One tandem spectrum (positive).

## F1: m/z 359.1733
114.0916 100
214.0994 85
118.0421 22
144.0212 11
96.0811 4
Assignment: Best ion formula, uncertain: C18H28KN2O3+. This ion alone may not settle the call. (p = 0.59). Eluted at 5.7 min.
Assigned peaks: 214.0994 C12H17KN+; 144.0212 C7H7KN+; 118.0421 C8H6O+•; 114.0916 C6H12NO+

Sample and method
Source given for the study: environmental samples
Instrument: Q Exactive HF
Preparation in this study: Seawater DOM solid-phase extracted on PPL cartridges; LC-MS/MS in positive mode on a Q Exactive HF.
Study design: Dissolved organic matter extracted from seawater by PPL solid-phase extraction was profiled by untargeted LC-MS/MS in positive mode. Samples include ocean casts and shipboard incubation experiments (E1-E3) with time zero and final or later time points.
Extract: PPL solid-phase extraction
Setting: incubation experiment E2
Method: LC-MS/MS positive mode, Q Exactive HF
Material: seawater dissolved organic matter
Title: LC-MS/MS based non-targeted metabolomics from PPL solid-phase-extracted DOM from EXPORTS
